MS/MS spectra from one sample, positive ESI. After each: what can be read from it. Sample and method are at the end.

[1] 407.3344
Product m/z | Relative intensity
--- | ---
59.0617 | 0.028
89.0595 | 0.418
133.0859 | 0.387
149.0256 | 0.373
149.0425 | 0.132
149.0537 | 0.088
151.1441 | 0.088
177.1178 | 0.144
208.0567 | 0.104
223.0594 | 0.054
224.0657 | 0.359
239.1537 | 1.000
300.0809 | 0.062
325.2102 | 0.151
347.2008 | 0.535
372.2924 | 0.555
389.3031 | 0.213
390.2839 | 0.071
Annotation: Best ion formula, uncertain: C22H47O6+. Retention 1.9 min.

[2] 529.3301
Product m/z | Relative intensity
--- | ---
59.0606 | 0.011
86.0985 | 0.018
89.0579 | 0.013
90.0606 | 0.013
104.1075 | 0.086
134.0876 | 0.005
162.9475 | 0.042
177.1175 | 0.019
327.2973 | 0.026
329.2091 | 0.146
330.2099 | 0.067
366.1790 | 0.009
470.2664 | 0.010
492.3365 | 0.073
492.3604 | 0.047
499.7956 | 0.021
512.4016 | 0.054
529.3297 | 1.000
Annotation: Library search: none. No formula scored well. Low-mass fragments fit 104.1075 C5H14NO+, 59.0606 C2H7N2+. Retention 2.1 min.

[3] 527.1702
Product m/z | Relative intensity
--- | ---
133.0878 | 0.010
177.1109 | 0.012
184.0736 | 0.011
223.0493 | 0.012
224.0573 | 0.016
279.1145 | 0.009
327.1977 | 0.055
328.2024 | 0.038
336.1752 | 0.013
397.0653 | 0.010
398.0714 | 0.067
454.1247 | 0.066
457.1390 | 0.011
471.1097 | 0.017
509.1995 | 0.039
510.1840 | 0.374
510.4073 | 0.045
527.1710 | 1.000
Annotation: Best ion formula, uncertain: C23H38KO7P2+. This ion alone may not settle the call. Retention 2.2 min.

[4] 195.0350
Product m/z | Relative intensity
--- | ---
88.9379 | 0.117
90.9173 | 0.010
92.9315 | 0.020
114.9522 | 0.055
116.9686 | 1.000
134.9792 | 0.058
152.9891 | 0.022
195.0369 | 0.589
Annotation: Reads as inorganic or metal-containing ion. Confidence 0.80. Retention 2.0 min.

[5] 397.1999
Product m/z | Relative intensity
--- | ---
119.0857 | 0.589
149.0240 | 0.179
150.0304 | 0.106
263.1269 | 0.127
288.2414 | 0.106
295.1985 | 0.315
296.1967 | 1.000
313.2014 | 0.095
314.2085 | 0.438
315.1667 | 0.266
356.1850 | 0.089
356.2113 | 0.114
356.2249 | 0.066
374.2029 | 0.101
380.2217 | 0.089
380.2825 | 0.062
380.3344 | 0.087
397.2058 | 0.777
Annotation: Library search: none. No formula scored well. Low-mass fragments fit 119.0857 C9H11+. Retention 2.3 min.

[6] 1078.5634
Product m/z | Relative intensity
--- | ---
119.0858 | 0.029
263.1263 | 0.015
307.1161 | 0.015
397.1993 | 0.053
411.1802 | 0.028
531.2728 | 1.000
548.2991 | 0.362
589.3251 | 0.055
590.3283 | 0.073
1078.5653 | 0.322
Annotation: Best ion formula, uncertain: C66H80NO12+. This ion alone may not settle the call. Much of the strong signal is not assigned to this ion. Retention 2.3 min.

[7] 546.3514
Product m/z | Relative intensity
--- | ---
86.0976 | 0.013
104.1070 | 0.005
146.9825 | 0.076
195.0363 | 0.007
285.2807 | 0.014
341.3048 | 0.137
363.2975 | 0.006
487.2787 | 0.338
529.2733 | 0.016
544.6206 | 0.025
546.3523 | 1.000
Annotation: Likely the lipid LPC 18:0 (C26H54NO7P, [M+Na]+). Confidence 0.74. Retention 2.3 min.
Annotated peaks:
m/z 146.9825 C2H5NaO4P+
m/z 285.2807 C18H37O2+
m/z 341.3048 C21H41O3+
m/z 487.2787 C23H45NaO7P+ loss of C3H9N
m/z 546.3523 C26H54NNaO7P+ (precursor)

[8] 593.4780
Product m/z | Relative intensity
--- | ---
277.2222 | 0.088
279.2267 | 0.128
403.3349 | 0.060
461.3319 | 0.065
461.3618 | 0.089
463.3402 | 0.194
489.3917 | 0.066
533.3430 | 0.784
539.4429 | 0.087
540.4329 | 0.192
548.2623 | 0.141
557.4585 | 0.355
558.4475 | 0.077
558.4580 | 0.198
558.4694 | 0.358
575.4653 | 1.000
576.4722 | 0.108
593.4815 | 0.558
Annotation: Composition C36H65O6+; not identified further. This scan alone may not settle the call. Confidence 0.95. Retention 2.0 min.
Annotated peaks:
m/z 461.3618 C29H49O4+ loss of C7H16O2
m/z 463.3402 C28H47O5+ loss of C8H18O
m/z 489.3917 C31H53O4+ loss of C5H12O2
m/z 539.4429 C36H59O3+ loss of 3 H2O
m/z 557.4585 C36H61O4+ loss of 2 H2O
m/z 558.4694 C36H62O4+•
m/z 575.4653 C36H63O5+ loss of H2O
m/z 576.4722 C36H64O5+•
m/z 593.4815 C36H65O6+ (precursor)

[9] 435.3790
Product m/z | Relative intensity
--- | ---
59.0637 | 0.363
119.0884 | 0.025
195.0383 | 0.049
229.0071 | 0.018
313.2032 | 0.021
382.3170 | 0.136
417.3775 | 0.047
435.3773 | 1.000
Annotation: Best ion formula, uncertain: C23H51N2O5+. This ion alone may not settle the call. Retention 2.3 min.

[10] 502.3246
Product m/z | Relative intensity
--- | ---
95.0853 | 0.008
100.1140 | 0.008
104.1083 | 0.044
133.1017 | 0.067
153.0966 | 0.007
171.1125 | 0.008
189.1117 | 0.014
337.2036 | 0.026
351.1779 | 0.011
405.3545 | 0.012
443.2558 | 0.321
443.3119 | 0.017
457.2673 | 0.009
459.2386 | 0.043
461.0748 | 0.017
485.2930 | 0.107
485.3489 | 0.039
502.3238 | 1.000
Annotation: Likely the lipid LPC O-16:1 (C24H50NO6P, [M+Na]+). This scan alone may not settle the call. Confidence 0.77. Retention 2.0 min.
Annotated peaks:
m/z 104.1083 C5H14NO+
m/z 133.1017 C10H13+
m/z 443.2558 C21H41NaO6P+ loss of C3H9N
m/z 502.3238 C24H50NNaO6P+ (precursor)

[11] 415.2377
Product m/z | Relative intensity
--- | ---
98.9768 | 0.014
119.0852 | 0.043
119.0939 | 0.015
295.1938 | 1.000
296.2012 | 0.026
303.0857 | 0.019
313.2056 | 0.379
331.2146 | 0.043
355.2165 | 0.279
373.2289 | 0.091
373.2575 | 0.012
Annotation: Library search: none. Ranked ion formulas (unconfirmed): C27H31N2O2+ (84% of fragment height). Retention 2.3 min.

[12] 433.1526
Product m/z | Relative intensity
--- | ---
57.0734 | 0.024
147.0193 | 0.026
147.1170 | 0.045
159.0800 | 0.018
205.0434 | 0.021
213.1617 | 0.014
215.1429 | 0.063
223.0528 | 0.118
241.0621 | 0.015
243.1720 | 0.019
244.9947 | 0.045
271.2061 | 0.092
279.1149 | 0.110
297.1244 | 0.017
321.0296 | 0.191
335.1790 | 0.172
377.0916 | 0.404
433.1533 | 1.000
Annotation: Best ion formula, uncertain: C24H27NaO4P+. This ion alone may not settle the call. Confidence 0.51. Retention 2.2 min.
Annotated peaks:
m/z 147.0193 C3H9NaO3P+
m/z 147.1170 C11H15+
m/z 159.0800 C11H11O+
m/z 215.1429 C15H19O+
m/z 321.0296 C16H11NaO4P+ loss of C8H16
m/z 377.0916 C20H19NaO4P+ loss of C4H8
m/z 433.1533 C24H27NaO4P+ (precursor)

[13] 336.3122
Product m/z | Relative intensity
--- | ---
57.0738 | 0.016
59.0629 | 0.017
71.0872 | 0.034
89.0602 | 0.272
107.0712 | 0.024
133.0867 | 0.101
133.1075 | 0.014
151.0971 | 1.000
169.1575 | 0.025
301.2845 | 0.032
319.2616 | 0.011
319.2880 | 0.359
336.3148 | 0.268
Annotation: Tentatively Triethylene Glycol Monododecyl Ether, CCCCCCCCCCCCOCCOCCOCCO or a related isomer (C18H38O4, [M+NH4]+). This scan alone may not settle the call. Confidence 0.50. Retention 1.9 min.
Possible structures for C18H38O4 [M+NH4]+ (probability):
Triethylene Glycol Monododecyl Ether, CCCCCCCCCCCCOCCOCCOCCO (50%)
2-[2-[2-(10-methylundecoxy)ethoxy]ethoxy]ethanol, CC(C)CCCCCCCCCOCCOCCOCCO (4%)
2-[2-[2-(3-methylundecoxy)ethoxy]ethoxy]ethanol, CCCCCCCCC(C)CCOCCOCCOCCO (3%)
2-[2-[2-(9-methylundecoxy)ethoxy]ethoxy]ethanol, CCC(C)CCCCCCCCOCCOCCOCCO (3%)
other (40%)
Annotated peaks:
m/z 151.0971 C6H15O4+ loss of C12H27N
m/z 336.3148 C18H42NO4+ (precursor)

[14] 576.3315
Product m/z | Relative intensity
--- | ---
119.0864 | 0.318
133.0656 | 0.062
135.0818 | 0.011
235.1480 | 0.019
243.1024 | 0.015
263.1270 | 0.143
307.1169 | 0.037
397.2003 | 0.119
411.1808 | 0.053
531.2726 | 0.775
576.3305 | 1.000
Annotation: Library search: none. Ranked ion formulas (unconfirmed): C35H46NO6+ (100% of fragment height). Low-mass fragments fit 119.0864 C9H11+. Retention 2.2 min.

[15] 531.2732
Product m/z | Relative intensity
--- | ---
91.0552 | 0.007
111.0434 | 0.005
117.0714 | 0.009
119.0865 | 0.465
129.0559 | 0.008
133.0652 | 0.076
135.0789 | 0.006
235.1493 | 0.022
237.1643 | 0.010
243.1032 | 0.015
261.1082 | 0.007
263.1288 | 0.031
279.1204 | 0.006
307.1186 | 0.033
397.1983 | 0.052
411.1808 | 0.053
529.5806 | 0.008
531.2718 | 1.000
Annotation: Best ion formula, uncertain: C33H39O6+. This ion alone may not settle the call. Confidence 0.84. Retention 2.2 min.
Annotated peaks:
m/z 119.0865 C9H11+
m/z 133.0652 C9H9O+
m/z 235.1493 C18H19+
m/z 263.1288 C15H19O4+
m/z 307.1186 C16H19O6+
m/z 397.1983 C31H25+ loss of C2H14O6
m/z 411.1808 C24H27O6+ loss of C9H12
m/z 531.2718 C33H39O6+ (precursor)

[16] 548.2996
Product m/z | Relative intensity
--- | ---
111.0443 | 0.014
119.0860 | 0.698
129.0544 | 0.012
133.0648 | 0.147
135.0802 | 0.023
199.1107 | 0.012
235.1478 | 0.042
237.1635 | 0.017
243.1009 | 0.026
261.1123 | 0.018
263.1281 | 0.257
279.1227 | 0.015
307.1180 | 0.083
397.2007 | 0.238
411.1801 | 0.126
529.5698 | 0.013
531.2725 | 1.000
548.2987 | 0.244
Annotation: Ion C33H42NO6+, likely [M+NH4]+ of C33H38O6; structure open. Confidence 0.90. Retention 2.2 min.
Annotated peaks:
m/z 119.0860 C9H11+
m/z 133.0648 C9H9O+
m/z 235.1478 C18H19+
m/z 263.1281 C15H19O4+
m/z 307.1180 C16H19O6+
m/z 397.2007 C24H29O5+ loss of C9H13NO
m/z 411.1801 C24H27O6+ loss of C9H15N
m/z 531.2725 C33H39O6+ loss of NH3
m/z 548.2987 C33H42NO6+ (precursor)

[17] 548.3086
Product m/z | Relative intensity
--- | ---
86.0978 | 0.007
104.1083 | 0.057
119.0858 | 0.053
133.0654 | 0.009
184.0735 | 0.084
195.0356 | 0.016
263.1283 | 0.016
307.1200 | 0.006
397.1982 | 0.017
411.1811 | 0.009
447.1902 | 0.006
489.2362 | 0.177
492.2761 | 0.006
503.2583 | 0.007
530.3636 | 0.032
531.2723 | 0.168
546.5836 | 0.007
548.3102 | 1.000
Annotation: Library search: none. No formula scored well. Precursor loses C3H9N to 489.2362. Low-mass fragments fit 119.0858 C9H11+, 104.1083 C5H14NO+. Retention 2.1 min.

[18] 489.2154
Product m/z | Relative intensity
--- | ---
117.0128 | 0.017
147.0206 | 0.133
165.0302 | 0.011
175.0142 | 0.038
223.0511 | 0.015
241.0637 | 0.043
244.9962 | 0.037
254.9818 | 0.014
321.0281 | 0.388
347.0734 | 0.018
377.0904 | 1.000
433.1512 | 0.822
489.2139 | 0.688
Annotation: Best ion formula, uncertain: C23H39O7P2+. This ion alone may not settle the call. Confidence 0.79. Retention 2.2 min.
Annotated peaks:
m/z 147.0206 C5H8O3P+
m/z 321.0281 C11H15O7P2+ loss of C12H24
m/z 377.0904 C15H23O7P2+ loss of C8H16
m/z 489.2139 C23H39O7P2+ (precursor)

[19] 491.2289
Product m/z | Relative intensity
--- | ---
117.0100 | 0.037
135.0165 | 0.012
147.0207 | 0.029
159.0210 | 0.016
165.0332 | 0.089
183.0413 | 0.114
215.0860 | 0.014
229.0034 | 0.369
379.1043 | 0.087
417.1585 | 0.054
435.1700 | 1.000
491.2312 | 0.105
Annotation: Best ion formula, uncertain: C23H41O7P2+. Likely class: Benzene and substituted derivatives. Confidence 0.59. Retention 2.0 min.
Annotated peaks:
m/z 229.0034 C5H11O6P2+
m/z 417.1585 C19H31O6P2+ loss of C4H10O
m/z 435.1700 C19H33O7P2+ loss of C4H8
m/z 491.2312 C23H41O7P2+ (precursor)

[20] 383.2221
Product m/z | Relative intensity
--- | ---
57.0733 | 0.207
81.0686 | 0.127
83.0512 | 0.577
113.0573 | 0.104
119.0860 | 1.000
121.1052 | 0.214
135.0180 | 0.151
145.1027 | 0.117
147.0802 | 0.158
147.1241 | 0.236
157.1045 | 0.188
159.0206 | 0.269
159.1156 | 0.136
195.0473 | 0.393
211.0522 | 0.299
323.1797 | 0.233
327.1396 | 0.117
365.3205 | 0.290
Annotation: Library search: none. No formula scored well. Low-mass fragments fit 147.1241 C5H15N4O+, 145.1027 C11H13+, 119.0860 C9H11+. Retention 2.3 min.

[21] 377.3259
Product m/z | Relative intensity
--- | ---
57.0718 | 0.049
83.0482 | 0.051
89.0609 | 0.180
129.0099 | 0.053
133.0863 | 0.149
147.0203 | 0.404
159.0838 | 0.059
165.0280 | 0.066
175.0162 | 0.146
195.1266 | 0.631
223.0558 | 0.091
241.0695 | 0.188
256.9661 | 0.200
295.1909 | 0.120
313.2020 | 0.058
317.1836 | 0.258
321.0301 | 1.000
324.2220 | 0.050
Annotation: Best ion formula, uncertain: C21H45O5+. Retention 2.3 min.

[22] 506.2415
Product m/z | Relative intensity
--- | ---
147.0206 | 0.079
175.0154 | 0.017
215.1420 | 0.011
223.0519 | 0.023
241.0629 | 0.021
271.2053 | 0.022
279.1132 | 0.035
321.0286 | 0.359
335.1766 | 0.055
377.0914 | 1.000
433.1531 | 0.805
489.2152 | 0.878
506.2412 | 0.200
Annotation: Ion C23H42NO7P2+, likely [M+NH4]+ of C23H38O7P2; structure open. Confidence 0.81. Retention 2.2 min.
Possible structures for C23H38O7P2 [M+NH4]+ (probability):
CC(C)(C)c1cc(C(C)(C)C)c(OP2OCC3(CO2)COP(=O)(O)OC3)c(C(C)(C)C)c1 (in silico) (18%)
other (82%)
Annotated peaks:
m/z 147.0206 C5H8O3P+
m/z 321.0286 C11H15O7P2+ loss of C12H27N
m/z 377.0914 C15H23O7P2+ loss of C8H19N
m/z 433.1531 C19H31O7P2+ loss of C4H11N
m/z 489.2152 C23H39O7P2+ loss of NH3
m/z 506.2412 C23H42NO7P2+ (precursor)

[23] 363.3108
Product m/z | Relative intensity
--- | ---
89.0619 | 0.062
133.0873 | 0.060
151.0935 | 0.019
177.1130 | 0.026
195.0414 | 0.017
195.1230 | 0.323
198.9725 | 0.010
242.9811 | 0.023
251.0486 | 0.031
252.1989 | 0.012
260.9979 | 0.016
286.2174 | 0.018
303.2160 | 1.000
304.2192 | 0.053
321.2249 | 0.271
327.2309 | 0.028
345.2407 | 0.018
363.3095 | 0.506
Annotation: Ion C20H43O5+, likely [M+H]+ of C20H42O5; structure open. Much of the strong signal is not assigned to this ion. Retention 1.9 min.

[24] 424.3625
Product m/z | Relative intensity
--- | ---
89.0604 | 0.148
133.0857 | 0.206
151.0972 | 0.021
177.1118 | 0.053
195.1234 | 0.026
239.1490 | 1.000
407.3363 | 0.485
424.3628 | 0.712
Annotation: [M+NH4]+ of C22H46O6; probably Laureth-5, CCCCCCCCCCCCOCCOCCOCCOCCOCCO or a near isomer. Likely class: Organooxygen compounds. Confidence 0.78. Retention 1.9 min.
Possible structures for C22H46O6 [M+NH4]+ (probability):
Laureth-5, CCCCCCCCCCCCOCCOCCOCCOCCOCCO (78%)
CCCCCCCCCCC(C)OCCOCCOCCOCCOCCO (4%)
other (18%)
Annotated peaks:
m/z 239.1490 C10H23O6+ loss of C12H27N
m/z 407.3363 C22H47O6+ loss of NH3
m/z 424.3628 C22H50NO6+ (precursor)

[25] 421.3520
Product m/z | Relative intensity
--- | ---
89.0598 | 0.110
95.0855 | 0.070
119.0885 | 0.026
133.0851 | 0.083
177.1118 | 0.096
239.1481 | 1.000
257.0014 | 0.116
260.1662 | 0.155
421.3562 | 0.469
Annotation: Best ion formula, uncertain: C23H49O6+. This scan alone may not settle the call. Confidence 0.73. Retention 2.2 min.
Annotated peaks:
m/z 95.0855 C7H11+
m/z 239.1481 C10H23O6+ loss of C13H26
m/z 421.3562 C23H49O6+ (precursor)

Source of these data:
Source: Homo sapiens
Material: serum
Treatment: aromatase inhibitor therapy
Clinical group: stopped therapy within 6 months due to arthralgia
Method: positive mode
Time: 3 months
Title: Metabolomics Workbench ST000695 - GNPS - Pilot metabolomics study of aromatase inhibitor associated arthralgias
